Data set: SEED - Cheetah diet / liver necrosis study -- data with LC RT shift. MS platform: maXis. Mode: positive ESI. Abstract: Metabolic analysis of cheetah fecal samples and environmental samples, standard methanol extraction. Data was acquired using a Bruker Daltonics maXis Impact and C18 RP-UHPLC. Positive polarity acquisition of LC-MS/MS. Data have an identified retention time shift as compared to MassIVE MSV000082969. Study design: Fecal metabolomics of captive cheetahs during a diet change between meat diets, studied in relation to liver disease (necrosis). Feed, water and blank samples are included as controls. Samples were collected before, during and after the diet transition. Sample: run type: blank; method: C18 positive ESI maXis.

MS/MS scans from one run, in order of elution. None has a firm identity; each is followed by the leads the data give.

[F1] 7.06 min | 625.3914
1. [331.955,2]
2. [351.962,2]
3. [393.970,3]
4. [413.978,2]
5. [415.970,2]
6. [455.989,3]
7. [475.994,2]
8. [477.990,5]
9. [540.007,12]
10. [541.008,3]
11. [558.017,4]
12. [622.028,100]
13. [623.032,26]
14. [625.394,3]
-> Ion formula probably C34H57O10+. This spectrum alone may not be enough to confirm it. Much of the strong signal is not assigned to this ion.

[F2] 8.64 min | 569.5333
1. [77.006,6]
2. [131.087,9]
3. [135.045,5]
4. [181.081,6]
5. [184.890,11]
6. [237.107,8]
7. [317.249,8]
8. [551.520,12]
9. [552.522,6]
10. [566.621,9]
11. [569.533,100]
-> Reads as inorganic or metal-containing ion. This scan alone may not settle the call.

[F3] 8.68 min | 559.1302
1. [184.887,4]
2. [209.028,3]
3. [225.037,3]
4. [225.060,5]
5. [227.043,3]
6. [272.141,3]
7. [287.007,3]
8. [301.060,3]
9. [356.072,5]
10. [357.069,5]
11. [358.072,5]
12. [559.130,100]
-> Reads as siloxane background ion. This scan alone may not settle the call.

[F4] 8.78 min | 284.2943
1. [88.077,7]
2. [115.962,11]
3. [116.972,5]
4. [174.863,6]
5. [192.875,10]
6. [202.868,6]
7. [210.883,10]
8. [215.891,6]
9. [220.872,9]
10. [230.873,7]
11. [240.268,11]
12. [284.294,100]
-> Reads as inorganic or metal-containing ion.

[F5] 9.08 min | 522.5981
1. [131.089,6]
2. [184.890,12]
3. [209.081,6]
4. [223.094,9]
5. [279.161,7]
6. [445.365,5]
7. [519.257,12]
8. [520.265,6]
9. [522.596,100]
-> Ion formula probably C36H76N+.

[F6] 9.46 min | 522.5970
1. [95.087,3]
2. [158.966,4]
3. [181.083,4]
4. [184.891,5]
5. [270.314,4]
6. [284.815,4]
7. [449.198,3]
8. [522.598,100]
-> Ion formula probably C36H76N+.

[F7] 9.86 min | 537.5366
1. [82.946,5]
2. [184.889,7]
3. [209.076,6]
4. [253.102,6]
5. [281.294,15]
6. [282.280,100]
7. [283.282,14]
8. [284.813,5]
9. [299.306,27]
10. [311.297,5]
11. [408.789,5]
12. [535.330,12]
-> [M+H]+ of C34H68N2O2; a weak lead is N-[2-(hexadecanoylamino)ethyl]hexadecanamide, CCCCCCCCCCCCCCCC(=O)NCCNC(=O)CCCCCCCCCCCCCCC or something close to it. Class: Fatty Acyls.
Assigned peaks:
  281.294 C18H37N2+
  282.280 C18H36NO+
  299.306 C18H39N2O+
Chance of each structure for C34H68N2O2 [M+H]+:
  N-[2-(hexadecanoylamino)ethyl]hexadecanamide, CCCCCCCCCCCCCCCC(=O)NCCNC(=O)CCCCCCCCCCCCCCC (0.65)
  other (0.35)

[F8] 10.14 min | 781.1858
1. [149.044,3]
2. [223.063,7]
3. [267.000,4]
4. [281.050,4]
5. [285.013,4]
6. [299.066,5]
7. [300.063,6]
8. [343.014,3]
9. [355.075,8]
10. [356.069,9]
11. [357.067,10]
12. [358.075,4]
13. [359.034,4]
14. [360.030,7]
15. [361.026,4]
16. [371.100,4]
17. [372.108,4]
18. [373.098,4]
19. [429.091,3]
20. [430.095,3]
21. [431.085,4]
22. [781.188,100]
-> Reads as siloxane background ion.

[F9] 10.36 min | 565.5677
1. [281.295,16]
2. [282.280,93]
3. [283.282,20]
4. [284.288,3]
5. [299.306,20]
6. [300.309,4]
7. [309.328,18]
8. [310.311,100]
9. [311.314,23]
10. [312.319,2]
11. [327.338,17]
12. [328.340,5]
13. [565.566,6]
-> Likely N-[2-(hexadecanoylamino)ethyl]octadecanamide, CCCCCCCCCCCCCCCCCC(=O)NCCNC(=O)CCCCCCCCCCCCCCC or a close isomer (C36H72N2O2, [M+H]+). Class: Fatty Acyls.
Assigned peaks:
  281.295 C18H37N2+
  282.280 C18H36NO+
  299.306 C18H39N2O+
  309.328 C20H41N2+
  310.311 C20H40NO+
  327.338 C20H43N2O+
  565.566 C36H73N2O2+ precursor
Chance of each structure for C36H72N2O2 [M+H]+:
  N-[2-(hexadecanoylamino)ethyl]octadecanamide, CCCCCCCCCCCCCCCCCC(=O)NCCNC(=O)CCCCCCCCCCCCCCC (0.73)
  other (0.27)

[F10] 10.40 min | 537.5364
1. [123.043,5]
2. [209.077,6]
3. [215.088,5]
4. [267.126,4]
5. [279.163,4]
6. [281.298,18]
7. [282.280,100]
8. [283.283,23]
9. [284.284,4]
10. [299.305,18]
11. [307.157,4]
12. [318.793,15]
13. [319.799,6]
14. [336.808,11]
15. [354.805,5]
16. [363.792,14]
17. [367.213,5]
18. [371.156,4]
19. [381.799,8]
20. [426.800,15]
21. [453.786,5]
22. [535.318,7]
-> [M+H]+ of C34H68N2O2; a weak lead is N-[2-(hexadecanoylamino)ethyl]hexadecanamide, CCCCCCCCCCCCCCCC(=O)NCCNC(=O)CCCCCCCCCCCCCCC or something close to it. This scan alone may not settle the call.
Assigned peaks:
  282.280 C18H36NO+
  299.305 C18H39N2O+
Chance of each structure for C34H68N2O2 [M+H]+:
  N-[2-(hexadecanoylamino)ethyl]hexadecanamide, CCCCCCCCCCCCCCCC(=O)NCCNC(=O)CCCCCCCCCCCCCCC (0.56)
  other (0.44)

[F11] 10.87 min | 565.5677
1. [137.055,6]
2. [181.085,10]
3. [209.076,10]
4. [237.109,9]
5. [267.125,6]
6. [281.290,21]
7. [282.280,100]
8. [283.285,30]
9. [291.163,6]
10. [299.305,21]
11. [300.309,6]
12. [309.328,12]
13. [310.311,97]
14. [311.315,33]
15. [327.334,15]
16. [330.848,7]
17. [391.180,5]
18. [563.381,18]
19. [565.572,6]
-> Likely N-[2-(hexadecanoylamino)ethyl]octadecanamide, CCCCCCCCCCCCCCCCCC(=O)NCCNC(=O)CCCCCCCCCCCCCCC or a close isomer (C36H72N2O2, [M+H]+). Class: Fatty Acyls. This scan alone may not settle the call.
Assigned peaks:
  282.280 C18H36NO+
  299.305 C18H39N2O+
  309.328 C20H41N2+
  310.311 C20H40NO+
  565.572 C36H73N2O2+ precursor
Chance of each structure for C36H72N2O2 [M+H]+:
  N-[2-(hexadecanoylamino)ethyl]octadecanamide, CCCCCCCCCCCCCCCCCC(=O)NCCNC(=O)CCCCCCCCCCCCCCC (0.74)
  other (0.26)

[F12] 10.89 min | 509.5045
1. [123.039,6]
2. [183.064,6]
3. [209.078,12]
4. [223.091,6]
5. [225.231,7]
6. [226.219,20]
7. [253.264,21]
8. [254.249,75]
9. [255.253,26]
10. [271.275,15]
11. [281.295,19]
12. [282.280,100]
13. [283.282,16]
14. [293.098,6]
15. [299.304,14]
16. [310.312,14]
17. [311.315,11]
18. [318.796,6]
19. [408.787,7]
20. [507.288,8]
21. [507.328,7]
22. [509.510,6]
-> [M+H]+ of C32H64N2O2; a weak lead is N-[2-(tetradecanoylamino)ethyl]hexadecanamide, CCCCCCCCCCCCCCCC(=O)NCCNC(=O)CCCCCCCCCCCCC or something close to it. This scan alone may not settle the call.
Assigned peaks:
  253.264 C16H33N2+
  254.249 C16H32NO+
  271.275 C16H35N2O+
  281.295 C18H37N2+
  282.280 C18H36NO+
  299.304 C18H39N2O+
  509.510 C32H65N2O2+ precursor
Chance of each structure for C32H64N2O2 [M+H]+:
  N-[2-(tetradecanoylamino)ethyl]hexadecanamide, CCCCCCCCCCCCCCCC(=O)NCCNC(=O)CCCCCCCCCCCCC (0.60)
  other (0.40)

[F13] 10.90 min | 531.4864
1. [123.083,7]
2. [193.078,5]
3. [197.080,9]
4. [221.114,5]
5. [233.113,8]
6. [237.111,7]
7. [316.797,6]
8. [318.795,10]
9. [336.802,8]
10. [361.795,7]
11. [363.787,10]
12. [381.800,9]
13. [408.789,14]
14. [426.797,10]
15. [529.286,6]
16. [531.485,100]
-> The ion is C32H64N2NaO2+. This ion alone may not settle the call.

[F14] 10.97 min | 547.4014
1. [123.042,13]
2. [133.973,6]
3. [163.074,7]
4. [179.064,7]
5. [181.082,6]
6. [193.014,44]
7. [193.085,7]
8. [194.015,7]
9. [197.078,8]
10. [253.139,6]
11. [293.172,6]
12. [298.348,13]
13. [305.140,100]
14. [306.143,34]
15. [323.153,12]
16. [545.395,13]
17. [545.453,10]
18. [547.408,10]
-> The ion is C33H55O6+. This scan alone may not settle the call.

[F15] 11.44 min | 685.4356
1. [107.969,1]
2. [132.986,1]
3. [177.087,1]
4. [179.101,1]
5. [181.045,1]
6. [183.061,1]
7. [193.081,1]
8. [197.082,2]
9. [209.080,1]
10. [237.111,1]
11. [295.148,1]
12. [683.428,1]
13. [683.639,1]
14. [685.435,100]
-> Ion formula probably C42H63NaO4P+. This scan alone may not settle the call.

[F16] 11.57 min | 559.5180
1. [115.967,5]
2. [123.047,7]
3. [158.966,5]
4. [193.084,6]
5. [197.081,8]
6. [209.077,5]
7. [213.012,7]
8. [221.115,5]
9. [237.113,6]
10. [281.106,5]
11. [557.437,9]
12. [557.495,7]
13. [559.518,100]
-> The ion is C34H68N2NaO2+. This ion alone may not settle the call.

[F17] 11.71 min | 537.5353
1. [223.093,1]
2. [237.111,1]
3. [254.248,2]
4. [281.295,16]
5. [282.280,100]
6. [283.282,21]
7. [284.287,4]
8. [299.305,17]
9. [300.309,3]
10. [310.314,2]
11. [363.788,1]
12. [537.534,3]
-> [M+H]+ of C34H68N2O2; a weak lead is N-[2-(hexadecanoylamino)ethyl]hexadecanamide, CCCCCCCCCCCCCCCC(=O)NCCNC(=O)CCCCCCCCCCCCCCC or something close to it. Class: Fatty Acyls.
Assigned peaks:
  281.295 C18H37N2+
  282.280 C18H36NO+
  299.305 C18H39N2O+
  537.534 C34H69N2O2+ precursor
Chance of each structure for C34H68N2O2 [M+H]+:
  N-[2-(hexadecanoylamino)ethyl]hexadecanamide, CCCCCCCCCCCCCCCC(=O)NCCNC(=O)CCCCCCCCCCCCCCC (0.68)
  other (0.32)

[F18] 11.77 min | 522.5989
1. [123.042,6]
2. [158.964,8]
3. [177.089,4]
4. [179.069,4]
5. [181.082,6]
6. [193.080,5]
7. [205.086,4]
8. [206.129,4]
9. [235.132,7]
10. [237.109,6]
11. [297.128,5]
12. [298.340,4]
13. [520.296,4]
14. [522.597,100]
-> Ion formula probably C36H76N+. This scan alone may not settle the call.

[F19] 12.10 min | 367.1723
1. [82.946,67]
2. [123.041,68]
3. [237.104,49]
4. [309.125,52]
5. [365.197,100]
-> Ion formula probably C17H28NaO7+. This scan alone may not settle the call. Much of the strong signal is not assigned to this ion.

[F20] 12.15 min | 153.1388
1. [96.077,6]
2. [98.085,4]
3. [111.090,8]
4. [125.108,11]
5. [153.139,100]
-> The ion is C9H17N2+. This scan alone may not settle the call.

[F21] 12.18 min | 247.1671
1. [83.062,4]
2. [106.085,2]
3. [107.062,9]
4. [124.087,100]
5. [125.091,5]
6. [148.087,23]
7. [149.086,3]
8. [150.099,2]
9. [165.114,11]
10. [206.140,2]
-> Ion formula probably C12H19N6+.
Assigned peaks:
  124.087 C6H10N3+
  148.087 C8H10N3+ (loss of C4H9N3)
  165.114 C8H13N4+ (loss of C4H6N2)

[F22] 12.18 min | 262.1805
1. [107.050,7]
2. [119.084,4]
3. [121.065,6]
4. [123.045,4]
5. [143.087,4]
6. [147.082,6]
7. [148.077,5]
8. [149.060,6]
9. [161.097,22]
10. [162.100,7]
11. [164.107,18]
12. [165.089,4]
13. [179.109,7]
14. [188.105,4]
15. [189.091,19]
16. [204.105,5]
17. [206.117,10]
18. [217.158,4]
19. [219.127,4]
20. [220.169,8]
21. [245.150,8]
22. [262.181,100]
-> The ion is C16H24NO2+. This scan alone may not settle the call.
